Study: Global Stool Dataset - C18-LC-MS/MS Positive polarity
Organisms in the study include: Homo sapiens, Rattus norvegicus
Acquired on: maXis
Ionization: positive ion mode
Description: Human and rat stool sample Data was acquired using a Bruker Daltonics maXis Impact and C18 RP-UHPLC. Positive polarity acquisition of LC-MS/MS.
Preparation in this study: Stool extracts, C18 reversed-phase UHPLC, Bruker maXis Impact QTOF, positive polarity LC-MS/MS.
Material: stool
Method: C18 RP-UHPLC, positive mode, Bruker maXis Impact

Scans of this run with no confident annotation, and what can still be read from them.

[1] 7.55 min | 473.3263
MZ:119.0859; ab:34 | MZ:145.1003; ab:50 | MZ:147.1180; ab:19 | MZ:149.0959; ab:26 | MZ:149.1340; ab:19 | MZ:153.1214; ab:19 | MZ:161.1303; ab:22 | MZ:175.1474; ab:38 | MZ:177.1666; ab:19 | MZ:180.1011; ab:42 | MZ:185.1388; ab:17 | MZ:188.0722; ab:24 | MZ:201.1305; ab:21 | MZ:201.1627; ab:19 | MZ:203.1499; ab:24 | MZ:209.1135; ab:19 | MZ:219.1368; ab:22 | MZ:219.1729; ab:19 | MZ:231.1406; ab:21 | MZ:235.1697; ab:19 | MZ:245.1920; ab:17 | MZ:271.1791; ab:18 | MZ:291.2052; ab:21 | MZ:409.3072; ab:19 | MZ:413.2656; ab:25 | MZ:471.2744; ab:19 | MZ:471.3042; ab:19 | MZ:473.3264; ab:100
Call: Best ion formula, uncertain: C29H45O5+.

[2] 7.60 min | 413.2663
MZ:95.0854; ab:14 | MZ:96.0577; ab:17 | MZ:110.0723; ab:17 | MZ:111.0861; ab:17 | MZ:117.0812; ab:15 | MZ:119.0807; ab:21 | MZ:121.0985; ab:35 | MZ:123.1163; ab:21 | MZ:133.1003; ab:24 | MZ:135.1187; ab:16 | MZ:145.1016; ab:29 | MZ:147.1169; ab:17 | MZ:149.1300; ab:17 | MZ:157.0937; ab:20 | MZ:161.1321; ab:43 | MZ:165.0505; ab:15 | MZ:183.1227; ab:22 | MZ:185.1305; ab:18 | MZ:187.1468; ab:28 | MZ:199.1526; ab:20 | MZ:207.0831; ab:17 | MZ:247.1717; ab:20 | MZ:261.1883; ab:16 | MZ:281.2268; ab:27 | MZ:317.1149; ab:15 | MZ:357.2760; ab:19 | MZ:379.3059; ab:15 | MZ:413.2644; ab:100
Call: Best ion formula, uncertain: C24H38NaO4+.

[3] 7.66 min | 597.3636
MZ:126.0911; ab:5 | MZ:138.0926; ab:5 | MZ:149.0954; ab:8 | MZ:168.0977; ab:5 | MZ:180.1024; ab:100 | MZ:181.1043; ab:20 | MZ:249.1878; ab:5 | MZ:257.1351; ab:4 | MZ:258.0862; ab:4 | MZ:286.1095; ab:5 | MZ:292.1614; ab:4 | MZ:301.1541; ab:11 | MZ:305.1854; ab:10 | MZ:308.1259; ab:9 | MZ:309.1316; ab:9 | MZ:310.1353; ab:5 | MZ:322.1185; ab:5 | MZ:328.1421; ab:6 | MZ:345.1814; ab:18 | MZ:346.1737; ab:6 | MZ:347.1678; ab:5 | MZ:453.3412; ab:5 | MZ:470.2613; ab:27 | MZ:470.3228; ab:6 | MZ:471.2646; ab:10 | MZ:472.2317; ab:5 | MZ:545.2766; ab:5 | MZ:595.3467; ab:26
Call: Tentatively Stercobilinogen, CCC1C(=O)NC(Cc2[nH]c(Cc3[nH]c(CC4NC(=O)C(C)C4CC)c(C)c3CCC(=O)O)c(CCC(=O)O)c2C)C1C (C33H48N4O6, [M+H]+). Class: Tetrapyrroles and derivatives. A better scan would help confirm this. (p = 0.67).
Chance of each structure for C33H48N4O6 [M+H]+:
  Stercobilinogen, CCC1C(=O)NC(Cc2[nH]c(Cc3[nH]c(CC4NC(=O)C(C)C4CC)c(C)c3CCC(=O)O)c(CCC(=O)O)c2C)C1C: 0.67
  none of these: 0.33
Peak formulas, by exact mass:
  470.2613 = C26H36N3O5+
  347.1678 = C17H23N4O4+
  346.1737 = C18H24N3O4+
  345.1814 = C19H25N2O4+
  328.1421 = C21H18N3O+
  322.1185 = C18H16N3O3+
  310.1353 = C21H16N3+
  305.1854 = C17H25N2O3+
  301.1541 = C17H21N2O3+
  258.0862 = C13H12N3O3+
  180.1024 = C10H14NO2+
  168.0977 = C4H14N3O4+
  149.0954 = C10H13O+
  138.0926 = C8H12NO+
  126.0911 = C7H12NO+
